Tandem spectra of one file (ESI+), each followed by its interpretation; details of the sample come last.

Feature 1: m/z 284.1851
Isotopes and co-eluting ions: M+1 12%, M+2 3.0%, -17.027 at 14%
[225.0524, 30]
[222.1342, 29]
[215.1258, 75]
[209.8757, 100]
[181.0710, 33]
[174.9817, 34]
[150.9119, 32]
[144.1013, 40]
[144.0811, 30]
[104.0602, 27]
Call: Best ion formula, uncertain: C15H26NO4+. This scan alone may not settle the call. Some main peaks are unassigned, so the spectrum may be mixed. Observed at 3.5 min. Collision energy 15.

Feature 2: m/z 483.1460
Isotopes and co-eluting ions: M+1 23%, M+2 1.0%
[483.1458, 22] = C20H28NaO12+ precursor
[462.1640, 7]
[452.3140, 6]
[308.2240, 9]
[308.1227, 7]
[307.1231, 15]
[307.1148, 100] = C14H20NaO6+
[263.1234, 10] = C13H20NaO4+
[199.0044, 15]
[119.0879, 6]
Call: Best ion formula, uncertain: C20H28NaO12+. This scan alone may not settle the call. (p = 0.75). Observed at 3.7 min. Collision energy 15.

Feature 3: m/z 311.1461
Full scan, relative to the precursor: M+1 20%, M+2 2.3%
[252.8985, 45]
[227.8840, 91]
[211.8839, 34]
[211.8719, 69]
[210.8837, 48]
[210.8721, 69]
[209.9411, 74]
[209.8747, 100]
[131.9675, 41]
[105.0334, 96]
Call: Best ion formula, uncertain: C16H23O6+. This scan alone may not settle the call. Some main peaks are unassigned, so the spectrum may be mixed. Observed at 4.0 min. Collision energy 15.

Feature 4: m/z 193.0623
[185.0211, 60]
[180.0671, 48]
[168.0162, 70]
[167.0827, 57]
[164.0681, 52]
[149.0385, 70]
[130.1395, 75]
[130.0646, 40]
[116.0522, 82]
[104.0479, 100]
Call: Best ion formula, uncertain: C12H10NaO+. Another ion of the same compound would help confirm this. Some main peaks are unassigned, so the spectrum may be mixed. The spectrum may be mixed. Observed at 4.3 min. Collision energy 15.

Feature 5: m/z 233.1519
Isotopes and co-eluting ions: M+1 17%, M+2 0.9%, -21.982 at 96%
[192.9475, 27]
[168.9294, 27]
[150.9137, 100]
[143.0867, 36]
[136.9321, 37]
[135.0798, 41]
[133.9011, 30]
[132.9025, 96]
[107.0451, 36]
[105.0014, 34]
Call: Best ion formula, uncertain: C15H21O2+. This scan alone may not settle the call. Some main peaks are unassigned, so the spectrum may be mixed. Observed at 4.5 min. Collision energy 15.

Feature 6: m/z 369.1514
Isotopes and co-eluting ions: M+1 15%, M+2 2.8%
[369.1502, 100] = C16H26NaO8+ precursor
[217.0305, 4] = C6H10NaO7+
[199.0199, 8] = C6H8NaO6+
[194.1227, 13]
[193.1205, 62] = C10H18NaO2+
Call: Likely formula C16H26O8 ([M+Na]+, ion C16H26NaO8+). (p = 0.90). Observed at 4.6 min. Collision energy 15.

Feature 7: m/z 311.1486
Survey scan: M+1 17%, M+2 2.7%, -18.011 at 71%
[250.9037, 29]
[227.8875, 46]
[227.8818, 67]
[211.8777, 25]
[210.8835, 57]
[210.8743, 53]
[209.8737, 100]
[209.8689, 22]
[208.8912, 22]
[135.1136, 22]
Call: The ion is C16H23O6+. This scan alone may not settle the call. Some main peaks are unassigned, so the spectrum may be mixed. Observed at 4.6 min. Collision energy 15.

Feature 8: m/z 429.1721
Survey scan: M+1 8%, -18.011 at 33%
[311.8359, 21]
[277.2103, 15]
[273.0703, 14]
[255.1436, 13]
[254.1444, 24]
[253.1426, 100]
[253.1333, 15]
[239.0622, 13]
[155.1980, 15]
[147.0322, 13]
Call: The ion is C18H30NaO10+. This scan alone may not settle the call. Some main peaks are unassigned, so the spectrum may be mixed. Observed at 4.6 min. Collision energy 15.

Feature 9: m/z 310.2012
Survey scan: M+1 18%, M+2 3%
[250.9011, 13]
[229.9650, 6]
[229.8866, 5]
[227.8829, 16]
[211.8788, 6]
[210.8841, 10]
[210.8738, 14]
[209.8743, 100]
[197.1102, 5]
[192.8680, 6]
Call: Best ion formula, uncertain: C17H28NO4+. This scan alone may not settle the call. Some main peaks are unassigned, so the spectrum may be mixed. Observed at 5.8 min. Collision energy 15.

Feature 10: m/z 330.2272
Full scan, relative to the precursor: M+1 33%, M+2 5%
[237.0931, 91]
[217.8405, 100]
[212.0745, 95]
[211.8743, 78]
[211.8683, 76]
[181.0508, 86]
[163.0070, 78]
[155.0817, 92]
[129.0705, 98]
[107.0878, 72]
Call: Best ion formula, uncertain: C17H32NO5+. This scan alone may not settle the call. Some main peaks are unassigned, so the spectrum may be mixed. Observed at 6.0 min. Collision energy 15.

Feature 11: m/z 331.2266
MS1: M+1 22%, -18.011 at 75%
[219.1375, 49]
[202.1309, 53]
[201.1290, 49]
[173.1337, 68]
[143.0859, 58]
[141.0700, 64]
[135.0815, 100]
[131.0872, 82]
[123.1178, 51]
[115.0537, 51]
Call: By mass alone: 143.0859 C11H11+, 141.0700 C11H9+, 135.0815 C9H11O+, 123.1178 C9H15+. Observed at 6.2 min. Collision energy 15.

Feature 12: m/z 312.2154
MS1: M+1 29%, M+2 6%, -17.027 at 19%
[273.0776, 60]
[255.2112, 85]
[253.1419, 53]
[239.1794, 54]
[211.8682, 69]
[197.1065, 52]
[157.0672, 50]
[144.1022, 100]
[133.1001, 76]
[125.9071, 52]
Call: Best ion formula, uncertain: C17H30NO4+. This scan alone may not settle the call. Some main peaks are unassigned, so the spectrum may be mixed. Observed at 6.3 min. Collision energy 15.

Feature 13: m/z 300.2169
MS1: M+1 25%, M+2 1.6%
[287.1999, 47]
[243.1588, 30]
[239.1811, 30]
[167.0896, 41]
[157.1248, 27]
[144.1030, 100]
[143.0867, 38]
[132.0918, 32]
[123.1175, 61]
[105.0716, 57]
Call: Best ion formula, uncertain: C16H30NO4+. This scan alone may not settle the call. Some main peaks are unassigned, so the spectrum may be mixed. Observed at 6.5 min. Collision energy 15.

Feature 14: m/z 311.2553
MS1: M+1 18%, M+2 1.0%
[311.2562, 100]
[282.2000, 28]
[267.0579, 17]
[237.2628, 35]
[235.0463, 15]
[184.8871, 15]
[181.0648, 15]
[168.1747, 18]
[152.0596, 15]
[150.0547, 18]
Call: Unknown. Observed at 9.4 min. Collision energy 15.

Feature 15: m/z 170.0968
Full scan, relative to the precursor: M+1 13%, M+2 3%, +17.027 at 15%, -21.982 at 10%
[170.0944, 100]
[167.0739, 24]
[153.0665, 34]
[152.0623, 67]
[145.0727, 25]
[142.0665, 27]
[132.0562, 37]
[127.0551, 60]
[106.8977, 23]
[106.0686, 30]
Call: Mass differences fit C2H4 to 142.0665. By mass alone: 142.0665 C10H8N+, 127.0551 C10H7+. Observed at 9.9 min. Collision energy 15.

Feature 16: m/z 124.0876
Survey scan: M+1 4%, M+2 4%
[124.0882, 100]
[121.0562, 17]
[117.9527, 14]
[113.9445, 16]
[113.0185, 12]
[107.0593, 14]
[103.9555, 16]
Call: The ion is C6H10N3+. This scan alone may not settle the call. Observed at 10.0 min. Collision energy 15.

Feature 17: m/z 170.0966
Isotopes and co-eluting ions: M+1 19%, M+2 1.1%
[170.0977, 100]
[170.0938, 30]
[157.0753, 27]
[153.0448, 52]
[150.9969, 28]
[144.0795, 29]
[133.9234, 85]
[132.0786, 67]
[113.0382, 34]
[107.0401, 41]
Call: The ion is C12H12N+. This scan alone may not settle the call. Some main peaks are unassigned, so the spectrum may be mixed. Observed at 10.5 min. Collision energy 15.

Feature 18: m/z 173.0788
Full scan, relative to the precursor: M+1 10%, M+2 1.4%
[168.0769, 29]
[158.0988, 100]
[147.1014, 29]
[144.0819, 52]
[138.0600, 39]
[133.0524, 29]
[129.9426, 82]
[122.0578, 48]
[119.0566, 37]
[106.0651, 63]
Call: By mass alone: 106.0651 C7H8N+. Observed at 10.6 min. Collision energy 15.

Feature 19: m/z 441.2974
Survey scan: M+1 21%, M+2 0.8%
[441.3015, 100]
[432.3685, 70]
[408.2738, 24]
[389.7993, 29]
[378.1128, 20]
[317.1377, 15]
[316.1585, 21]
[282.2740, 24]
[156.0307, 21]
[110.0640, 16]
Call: The ion is C26H42NaO4+. Another ion of the same compound would help confirm this. Some main peaks are unassigned, so the spectrum may be mixed. Observed at 11.0 min. Collision energy 15.

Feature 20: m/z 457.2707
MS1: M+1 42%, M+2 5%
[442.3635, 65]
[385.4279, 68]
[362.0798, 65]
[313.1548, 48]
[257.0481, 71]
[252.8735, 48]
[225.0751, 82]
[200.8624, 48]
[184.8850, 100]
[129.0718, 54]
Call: Best ion formula, uncertain: C26H42KO4+. Another ion of the same compound would help confirm this. Some main peaks are unassigned, so the spectrum may be mixed. Observed at 11.0 min. Collision energy 15.

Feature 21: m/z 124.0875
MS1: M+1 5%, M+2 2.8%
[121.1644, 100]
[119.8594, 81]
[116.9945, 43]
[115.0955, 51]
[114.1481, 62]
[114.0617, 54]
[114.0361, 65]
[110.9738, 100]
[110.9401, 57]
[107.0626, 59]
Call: The ion is C6H10N3+. This scan alone may not settle the call. Some main peaks are unassigned, so the spectrum may be mixed. Observed at 11.1 min. Collision energy 15.

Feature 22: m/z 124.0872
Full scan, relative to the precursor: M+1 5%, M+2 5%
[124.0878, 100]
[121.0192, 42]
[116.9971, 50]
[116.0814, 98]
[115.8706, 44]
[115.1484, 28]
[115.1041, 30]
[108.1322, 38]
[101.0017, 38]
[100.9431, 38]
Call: Best ion formula, uncertain: C6H10N3+. This scan alone may not settle the call. Some main peaks are unassigned, so the spectrum may be mixed. Observed at 11.4 min. Collision energy 15.

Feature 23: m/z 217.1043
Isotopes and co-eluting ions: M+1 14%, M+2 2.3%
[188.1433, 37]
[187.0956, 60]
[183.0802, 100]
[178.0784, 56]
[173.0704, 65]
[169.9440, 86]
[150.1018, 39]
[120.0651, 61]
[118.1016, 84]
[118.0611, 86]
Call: No annotation. Observed at 11.4 min. Collision energy 15.

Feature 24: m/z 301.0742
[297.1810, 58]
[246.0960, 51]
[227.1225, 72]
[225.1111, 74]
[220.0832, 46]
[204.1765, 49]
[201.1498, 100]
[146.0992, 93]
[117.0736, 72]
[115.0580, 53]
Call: The ion is C18H15NaOP+. Another ion of the same compound would help confirm this. Some main peaks are unassigned, so the spectrum may be mixed. The spectrum may be mixed. Observed at 11.7 min. Collision energy 15.

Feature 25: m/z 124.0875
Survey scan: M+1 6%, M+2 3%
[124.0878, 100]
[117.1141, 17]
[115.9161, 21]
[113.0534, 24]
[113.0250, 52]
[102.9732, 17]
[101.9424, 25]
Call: The ion is C6H10N3+. This scan alone may not settle the call. Some main peaks are unassigned, so the spectrum may be mixed. Observed at 11.9 min. Collision energy 15.

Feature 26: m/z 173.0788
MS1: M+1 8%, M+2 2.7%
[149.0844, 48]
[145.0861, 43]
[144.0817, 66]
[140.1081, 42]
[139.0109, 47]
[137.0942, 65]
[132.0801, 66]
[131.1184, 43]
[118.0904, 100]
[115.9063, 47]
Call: Unknown. Observed at 12.0 min. Collision energy 15.

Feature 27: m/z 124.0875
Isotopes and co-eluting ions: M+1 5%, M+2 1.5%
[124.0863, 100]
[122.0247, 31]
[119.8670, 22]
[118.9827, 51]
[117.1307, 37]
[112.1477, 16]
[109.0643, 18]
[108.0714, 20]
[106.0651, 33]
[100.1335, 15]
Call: Best ion formula, uncertain: C6H10N3+. This scan alone may not settle the call. Some main peaks are unassigned, so the spectrum may be mixed. Observed at 12.2 min. Collision energy 15.

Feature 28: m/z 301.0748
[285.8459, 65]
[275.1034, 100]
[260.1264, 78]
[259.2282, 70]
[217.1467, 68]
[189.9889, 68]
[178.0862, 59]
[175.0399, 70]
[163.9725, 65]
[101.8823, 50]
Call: The ion is C18H15NaOP+. Another ion of the same compound would help confirm this. Some main peaks are unassigned, so the spectrum may be mixed. The spectrum may be mixed. Observed at 12.5 min. Collision energy 15.

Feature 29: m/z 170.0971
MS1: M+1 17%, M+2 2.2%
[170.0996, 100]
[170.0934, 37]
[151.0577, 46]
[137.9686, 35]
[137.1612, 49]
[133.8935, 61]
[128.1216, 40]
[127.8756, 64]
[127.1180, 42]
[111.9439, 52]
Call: Best ion formula, uncertain: C12H12N+. This scan alone may not settle the call. Some main peaks are unassigned, so the spectrum may be mixed. Observed at 12.5 min. Collision energy 15.

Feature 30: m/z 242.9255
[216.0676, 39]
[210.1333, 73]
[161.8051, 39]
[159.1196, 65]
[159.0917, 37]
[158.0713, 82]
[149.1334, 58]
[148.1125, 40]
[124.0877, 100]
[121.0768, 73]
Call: Unassigned. Observed at 13.0 min. Collision energy 15.

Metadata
MS platform: Waters SYNAPT G2-S
